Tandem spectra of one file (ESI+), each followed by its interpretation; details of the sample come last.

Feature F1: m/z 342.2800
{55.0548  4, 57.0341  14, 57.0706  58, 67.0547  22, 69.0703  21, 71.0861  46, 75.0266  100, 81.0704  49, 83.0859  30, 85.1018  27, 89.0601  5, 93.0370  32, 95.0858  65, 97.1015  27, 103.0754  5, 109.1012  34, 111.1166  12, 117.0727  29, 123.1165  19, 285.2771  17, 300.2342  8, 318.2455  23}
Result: Small ions: 123.1165 C9H15+, 111.1166 C8H15+, 109.1012 C8H13+, 97.1015 C7H13+, 95.0858 C7H11+, 89.0601 C4H9O2+, 85.1018 C6H13+, 83.0859 C6H11+, 81.0704 C6H9+, 71.0861 C5H11+, 69.0703 C5H9+, 67.0547 C5H7+, 57.0706 C4H9+, 57.0341 C3H5O+. Formula: undetermined. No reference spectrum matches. RT = 735 s

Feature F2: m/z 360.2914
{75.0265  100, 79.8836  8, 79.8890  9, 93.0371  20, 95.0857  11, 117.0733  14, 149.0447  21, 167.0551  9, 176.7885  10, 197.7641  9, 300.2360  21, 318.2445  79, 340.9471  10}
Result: Losses from the precursor: C3H6 to 318.2445. Small ions: 95.0857 C7H11+. Ranked ion formulas (unconfirmed): C20H42NO2S+ (score 0.08, explains 61%). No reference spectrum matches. RT = 768 s

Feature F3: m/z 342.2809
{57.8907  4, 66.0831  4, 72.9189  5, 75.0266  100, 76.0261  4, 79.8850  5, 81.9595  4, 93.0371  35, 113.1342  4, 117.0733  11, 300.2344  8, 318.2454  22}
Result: Ranked ion formulas (unconfirmed): C20H40NOS+ (score 0.39, explains 53%). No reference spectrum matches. RT = 793 s

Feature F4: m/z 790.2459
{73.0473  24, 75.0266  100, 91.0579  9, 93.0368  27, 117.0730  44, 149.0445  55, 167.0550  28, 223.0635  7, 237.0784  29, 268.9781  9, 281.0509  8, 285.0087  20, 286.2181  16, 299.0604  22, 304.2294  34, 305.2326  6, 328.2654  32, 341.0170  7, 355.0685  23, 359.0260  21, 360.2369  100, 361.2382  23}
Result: Likely siloxane background ion. A better scan would help confirm this. RT = 824 s

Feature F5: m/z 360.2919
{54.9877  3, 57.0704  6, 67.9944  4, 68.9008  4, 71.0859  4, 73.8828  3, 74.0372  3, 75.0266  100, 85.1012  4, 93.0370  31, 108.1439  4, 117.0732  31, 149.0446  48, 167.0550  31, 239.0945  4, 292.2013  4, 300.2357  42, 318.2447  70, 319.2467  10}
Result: Losses from the precursor: C3H6 to 318.2447. Small ions: 57.0704 C4H9+. Formula: undetermined. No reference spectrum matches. RT = 830 s

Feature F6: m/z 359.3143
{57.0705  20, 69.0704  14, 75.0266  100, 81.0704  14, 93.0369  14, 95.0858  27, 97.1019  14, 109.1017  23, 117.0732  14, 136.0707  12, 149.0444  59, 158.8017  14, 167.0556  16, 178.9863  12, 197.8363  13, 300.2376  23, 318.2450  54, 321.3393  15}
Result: Best ion formula, uncertain: C21H43O4+. Some main peaks are unassigned, so the spectrum may be mixed. RT = 847 s

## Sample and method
Listed for the study as a whole: Bacteria, Fungi
Mass spectrometer: Q Exactive Plus
Setting: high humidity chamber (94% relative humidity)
Material: building material coupon swab
Title: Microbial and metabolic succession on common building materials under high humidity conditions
